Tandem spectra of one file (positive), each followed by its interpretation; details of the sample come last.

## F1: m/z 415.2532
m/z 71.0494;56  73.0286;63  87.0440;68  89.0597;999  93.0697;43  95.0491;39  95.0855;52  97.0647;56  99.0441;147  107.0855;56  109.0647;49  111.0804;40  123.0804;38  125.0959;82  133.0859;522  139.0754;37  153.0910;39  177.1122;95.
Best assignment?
[M+H]+ of C18H38O10, probably Nonaethylene glycol, OCCOCCOCCOCCOCCOCCOCCOCCOCCO. Class: Organooxygen compounds. A better scan would help confirm this. Estimated probability 0.89. Retention time: 2.9 min.
Annotated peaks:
m/z 71.0494 C4H7O+
m/z 73.0286 C3H5O2+
m/z 87.0440 C4H7O2+
m/z 89.0597 C4H9O2+ (piece *CCOCCO)
m/z 93.0697 C7H9+
m/z 95.0855 C7H11+
m/z 97.0647 C6H9O+
m/z 99.0441 C5H7O2+
m/z 107.0855 C8H11+
m/z 109.0647 C7H9O+
m/z 111.0804 C7H11O+
m/z 125.0959 C8H13O+
m/z 133.0859 C6H13O3+ (piece *CCOCCOCCO)
m/z 177.1122 C8H17O4+ (piece *CCOCCOCCOCCO)
Chance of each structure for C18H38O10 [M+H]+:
Nonaethylene glycol, OCCOCCOCCOCCOCCOCCOCCOCCOCCO, p=0.89
other, p=0.11

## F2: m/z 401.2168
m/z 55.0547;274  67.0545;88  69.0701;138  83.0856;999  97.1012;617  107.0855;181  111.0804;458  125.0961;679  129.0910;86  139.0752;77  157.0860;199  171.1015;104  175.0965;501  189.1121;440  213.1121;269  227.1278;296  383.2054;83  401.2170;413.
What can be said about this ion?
Tentative composition C20H33O8+. Estimated probability 0.70. Retention time: 3.0 min.
Annotated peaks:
m/z 55.0547 C4H7+
m/z 67.0545 C5H7+
m/z 69.0701 C5H9+
m/z 83.0856 C6H11+
m/z 97.1012 C7H13+
m/z 107.0855 C8H11+
m/z 111.0804 C7H11O+
m/z 125.0961 C8H13O+
m/z 129.0910 C7H13O2+
m/z 139.0752 C8H11O2+
m/z 157.0860 C8H13O3+
m/z 171.1015 C9H15O3+
m/z 175.0965 C8H15O4+
m/z 189.1121 C9H17O4+
m/z 213.1121 C11H17O4+
m/z 227.1278 C12H19O4+
m/z 383.2054 C20H31O7+
m/z 401.2170 C20H33O8+ precursor

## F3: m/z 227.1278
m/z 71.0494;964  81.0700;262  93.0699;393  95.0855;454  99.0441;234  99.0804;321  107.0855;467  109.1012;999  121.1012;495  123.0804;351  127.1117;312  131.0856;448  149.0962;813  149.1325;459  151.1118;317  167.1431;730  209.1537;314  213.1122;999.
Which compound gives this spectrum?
Ion C12H19O4+, likely [M+H]+ of C12H18O4; structure open. Estimated probability 0.86. Retention time: 3.1 min.
Annotated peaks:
m/z 71.0494 C4H7O+
m/z 81.0700 C6H9+
m/z 93.0699 C7H9+
m/z 95.0855 C7H11+
m/z 99.0441 C5H7O2+
m/z 99.0804 C6H11O+
m/z 107.0855 C8H11+
m/z 109.1012 C8H13+
m/z 121.1012 C9H13+
m/z 123.0804 C8H11O+
m/z 127.1117 C8H15O+
m/z 131.0856 C10H11+
m/z 149.0962 C10H13O+
m/z 149.1325 C11H17+
m/z 151.1118 C10H15O+
m/z 213.1122 C11H17O4+

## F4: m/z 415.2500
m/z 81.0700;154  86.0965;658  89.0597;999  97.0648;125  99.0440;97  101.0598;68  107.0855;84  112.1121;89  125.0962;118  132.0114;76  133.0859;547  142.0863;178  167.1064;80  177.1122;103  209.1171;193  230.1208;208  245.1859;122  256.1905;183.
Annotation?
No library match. No formula scored well. By mass alone: 112.1121 C7H14N+, 107.0855 C8H11+, 89.0597 C4H9O2+, 86.0965 C5H12N+, 81.0700 C6H9+. Retention time: 3.1 min.

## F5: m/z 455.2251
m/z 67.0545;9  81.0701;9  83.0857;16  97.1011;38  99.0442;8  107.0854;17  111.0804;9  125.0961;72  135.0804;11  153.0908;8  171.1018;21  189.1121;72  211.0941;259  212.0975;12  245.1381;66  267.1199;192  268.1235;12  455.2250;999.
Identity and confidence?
Tentative composition C21H36NaO9+. Retention time: 3.2 min.
Annotated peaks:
m/z 83.0857 C6H11+
m/z 97.1011 C7H13+
m/z 107.0854 C8H11+
m/z 125.0961 C8H13O+
m/z 135.0804 C9H11O+
m/z 171.1018 C9H15O3+
m/z 189.1121 C9H17O4+
m/z 211.0941 C9H16NaO4+
m/z 245.1381 C12H21O5+
m/z 267.1199 C12H20NaO5+
m/z 455.2250 C21H36NaO9+ precursor

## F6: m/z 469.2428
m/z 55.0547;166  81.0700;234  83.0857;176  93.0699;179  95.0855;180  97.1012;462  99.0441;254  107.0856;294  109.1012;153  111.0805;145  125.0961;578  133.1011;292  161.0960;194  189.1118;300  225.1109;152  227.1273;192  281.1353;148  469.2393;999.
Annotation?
Ion C22H38NaO9+, likely [M+Na]+ of C22H38O9; structure open. A better scan would help confirm this. Estimated probability 0.83. Retention time: 3.3 min.
Annotated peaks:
m/z 55.0547 C4H7+
m/z 81.0700 C6H9+
m/z 83.0857 C6H11+
m/z 93.0699 C7H9+
m/z 95.0855 C7H11+
m/z 97.1012 C7H13+
m/z 99.0441 C5H7O2+
m/z 107.0856 C8H11+
m/z 109.1012 C8H13+
m/z 111.0805 C7H11O+
m/z 125.0961 C8H13O+
m/z 133.1011 C10H13+
m/z 161.0960 C11H13O+
m/z 189.1118 C9H17O4+
m/z 227.1273 C12H19O4+
m/z 281.1353 C13H22NaO5+
m/z 469.2393 C22H38NaO9+ precursor

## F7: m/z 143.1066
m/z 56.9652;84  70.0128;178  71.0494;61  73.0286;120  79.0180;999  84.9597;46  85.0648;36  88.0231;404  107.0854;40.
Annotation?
Ion C8H15O2+, likely [M+H]+ of C8H14O2; structure open. Much of the strong signal is not assigned to this ion. Retention time: 3.4 min.

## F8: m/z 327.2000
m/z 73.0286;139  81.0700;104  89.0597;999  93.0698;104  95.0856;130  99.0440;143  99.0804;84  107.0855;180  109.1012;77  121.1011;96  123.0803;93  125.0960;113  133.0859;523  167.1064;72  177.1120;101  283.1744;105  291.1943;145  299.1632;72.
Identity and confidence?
[M+H]+ of C14H30O8, probably heptaethylene glycol, OCCOCCOCCOCCOCCOCCOCCO. Estimated probability 0.80. Retention time: 3.4 min.
Annotated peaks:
m/z 73.0286 C3H5O2+
m/z 81.0700 C6H9+
m/z 89.0597 C4H9O2+ (piece *CCOCCO)
m/z 93.0698 C7H9+
m/z 95.0856 C7H11+
m/z 99.0440 C5H7O2+
m/z 99.0804 C6H11O+
m/z 107.0855 C8H11+
m/z 109.1012 C8H13+
m/z 121.1011 C9H13+
m/z 123.0803 C8H11O+
m/z 125.0960 C8H13O+
m/z 133.0859 C6H13O3+ (piece *CCOCCOCCO)
m/z 167.1064 C10H15O2+
m/z 177.1120 C8H17O4+ (piece *CCOCCOCCOCCO)
m/z 283.1744 C12H27O7+
Chance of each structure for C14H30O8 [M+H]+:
heptaethylene glycol, OCCOCCOCCOCCOCCOCCOCCO, p=0.80
other, p=0.20

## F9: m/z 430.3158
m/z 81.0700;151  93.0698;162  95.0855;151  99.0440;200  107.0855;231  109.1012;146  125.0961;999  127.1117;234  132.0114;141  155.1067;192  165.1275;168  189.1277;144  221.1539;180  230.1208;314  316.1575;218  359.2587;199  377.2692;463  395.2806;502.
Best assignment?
Ion C23H44NO6+, likely [M+NH4]+ of C23H40O6; structure open. Estimated probability 0.77. Retention time: 3.5 min.
Annotated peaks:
m/z 81.0700 C6H9+
m/z 93.0698 C7H9+
m/z 95.0855 C7H11+
m/z 99.0440 C5H7O2+
m/z 107.0855 C8H11+
m/z 109.1012 C8H13+
m/z 125.0961 C8H13O+
m/z 127.1117 C8H15O+
m/z 155.1067 C9H15O2+
m/z 165.1275 C11H17O+
m/z 189.1277 C13H17O+
m/z 221.1539 C14H21O2+
m/z 359.2587 C23H35O3+
m/z 377.2692 C23H37O4+
m/z 395.2806 C23H39O5+

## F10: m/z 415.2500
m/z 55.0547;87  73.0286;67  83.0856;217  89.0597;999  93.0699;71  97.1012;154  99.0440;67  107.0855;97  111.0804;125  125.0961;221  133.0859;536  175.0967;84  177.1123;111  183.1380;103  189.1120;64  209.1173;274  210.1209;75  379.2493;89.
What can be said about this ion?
[M+H]+ of C18H38O10; a weak lead is Nonaethylene glycol, OCCOCCOCCOCCOCCOCCOCCOCCOCCO or something close to it. Estimated probability 0.69. Retention time: 3.5 min.
Annotated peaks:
m/z 55.0547 C4H7+
m/z 73.0286 C3H5O2+
m/z 83.0856 C6H11+
m/z 89.0597 C4H9O2+
m/z 93.0699 C7H9+
m/z 97.1012 C7H13+
m/z 99.0440 C5H7O2+
m/z 107.0855 C8H11+
m/z 111.0804 C7H11O+
m/z 125.0961 C8H13O+
m/z 133.0859 C6H13O3+
m/z 175.0967 C8H15O4+
m/z 177.1123 C8H17O4+
m/z 183.1380 C11H19O2+
m/z 189.1120 C9H17O4+
m/z 209.1173 C12H17O3+
Chance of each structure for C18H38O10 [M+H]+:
Nonaethylene glycol, OCCOCCOCCOCCOCCOCCOCCOCCOCCO, p=0.46
other, p=0.54

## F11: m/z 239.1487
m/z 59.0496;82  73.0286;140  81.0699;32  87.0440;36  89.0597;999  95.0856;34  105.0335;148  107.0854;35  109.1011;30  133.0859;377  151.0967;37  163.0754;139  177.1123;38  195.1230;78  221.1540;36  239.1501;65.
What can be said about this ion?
Likely pentaethylene glycol, OCCOCCOCCOCCOCCO or a close isomer (C10H22O6, [M+H]+). Class: Organooxygen compounds. Estimated probability 0.72. Retention time: 3.5 min.
Annotated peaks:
m/z 59.0496 C3H7O+
m/z 73.0286 C3H5O2+
m/z 89.0597 C4H9O2+
m/z 105.0335 C7H5O+
m/z 133.0859 C6H13O3+
m/z 195.1230 C8H19O5+
m/z 239.1501 C10H23O6+ precursor
Chance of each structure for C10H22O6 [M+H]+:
pentaethylene glycol, OCCOCCOCCOCCOCCO, p=0.32
other, p=0.68

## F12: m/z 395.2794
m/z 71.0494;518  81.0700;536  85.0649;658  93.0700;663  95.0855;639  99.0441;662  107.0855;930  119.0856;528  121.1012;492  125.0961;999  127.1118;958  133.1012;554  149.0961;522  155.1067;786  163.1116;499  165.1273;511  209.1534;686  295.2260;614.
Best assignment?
The ion is C23H39O5+. A better scan would help confirm this. Estimated probability 0.91. Retention time: 3.6 min.
Annotated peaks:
m/z 71.0494 C4H7O+
m/z 81.0700 C6H9+
m/z 85.0649 C5H9O+
m/z 93.0700 C7H9+
m/z 95.0855 C7H11+
m/z 99.0441 C5H7O2+
m/z 107.0855 C8H11+
m/z 119.0856 C9H11+
m/z 121.1012 C9H13+
m/z 125.0961 C8H13O+
m/z 127.1118 C8H15O+
m/z 133.1012 C10H13+
m/z 149.0961 C10H13O+
m/z 155.1067 C9H15O2+
m/z 163.1116 C11H15O+
m/z 165.1273 C11H17O+
m/z 209.1534 C13H21O2+
m/z 295.2260 C18H31O3+

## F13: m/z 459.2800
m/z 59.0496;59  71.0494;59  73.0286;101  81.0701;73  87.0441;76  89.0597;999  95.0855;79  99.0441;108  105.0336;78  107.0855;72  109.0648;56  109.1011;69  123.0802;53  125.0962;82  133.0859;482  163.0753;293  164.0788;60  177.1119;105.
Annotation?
[M+H]+ of C20H42O11, probably decaethylene glycol, OCCOCCOCCOCCOCCOCCOCCOCCOCCOCCO. Class: Organooxygen compounds. Estimated probability 0.82. Retention time: 3.6 min.
Annotated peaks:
m/z 59.0496 C3H7O+
m/z 71.0494 C4H7O+
m/z 73.0286 C3H5O2+
m/z 81.0701 C6H9+
m/z 87.0441 C4H7O2+
m/z 89.0597 C4H9O2+ (piece *CCOCCO)
m/z 95.0855 C7H11+
m/z 99.0441 C5H7O2+
m/z 105.0336 C7H5O+
m/z 107.0855 C8H11+
m/z 109.0648 C7H9O+
m/z 109.1011 C8H13+
m/z 123.0802 C8H11O+
m/z 125.0962 C8H13O+
m/z 133.0859 C6H13O3+ (piece *CCOCCOCCO)
m/z 163.0753 C10H11O2+
m/z 177.1119 C8H17O4+ (piece *CCOCCOCCOCCO)
Chance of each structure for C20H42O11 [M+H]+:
decaethylene glycol, OCCOCCOCCOCCOCCOCCOCCOCCOCCOCCO, p=0.82
other, p=0.18

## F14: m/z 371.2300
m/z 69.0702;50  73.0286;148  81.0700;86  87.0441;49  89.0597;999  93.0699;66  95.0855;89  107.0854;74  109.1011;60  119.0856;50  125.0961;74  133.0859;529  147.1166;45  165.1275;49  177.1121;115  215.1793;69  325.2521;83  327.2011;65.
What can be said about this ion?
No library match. No formula scored well. By mass alone: 109.1011 C8H13+, 107.0854 C8H11+, 95.0855 C7H11+, 93.0699 C7H9+, 89.0597 C4H9O2+, 81.0700 C6H9+, 73.0286 C3H5O2+, 69.0702 C5H9+. Retention time: 3.7 min.

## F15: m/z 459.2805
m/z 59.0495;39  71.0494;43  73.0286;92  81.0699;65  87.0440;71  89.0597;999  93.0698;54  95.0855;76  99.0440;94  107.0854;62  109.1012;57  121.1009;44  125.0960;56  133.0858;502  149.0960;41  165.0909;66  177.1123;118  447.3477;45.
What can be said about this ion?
Tentatively decaethylene glycol, OCCOCCOCCOCCOCCOCCOCCOCCOCCOCCO (C20H42O11, [M+H]+). Class: Organooxygen compounds. Estimated probability 0.62. Retention time: 3.8 min.
Annotated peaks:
m/z 71.0494 C4H7O+
m/z 73.0286 C3H5O2+
m/z 81.0699 C6H9+
m/z 87.0440 C4H7O2+
m/z 89.0597 C4H9O2+
m/z 93.0698 C7H9+
m/z 95.0855 C7H11+
m/z 99.0440 C5H7O2+
m/z 107.0854 C8H11+
m/z 109.1012 C8H13+
m/z 121.1009 C9H13+
m/z 125.0960 C8H13O+
m/z 133.0858 C6H13O3+
m/z 149.0960 C10H13O+
m/z 165.0909 C10H13O2+
m/z 177.1123 C8H17O4+
Chance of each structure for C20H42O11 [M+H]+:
decaethylene glycol, OCCOCCOCCOCCOCCOCCOCCOCCOCCOCCO, p=0.62
other, p=0.38

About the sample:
Source given for the study: environmental samples
Mass spectrometer: Q Exactive
Preparation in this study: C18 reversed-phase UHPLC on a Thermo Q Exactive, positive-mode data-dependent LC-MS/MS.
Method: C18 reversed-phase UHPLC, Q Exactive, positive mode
Data set: EMP 500 Metabolomics
Tags: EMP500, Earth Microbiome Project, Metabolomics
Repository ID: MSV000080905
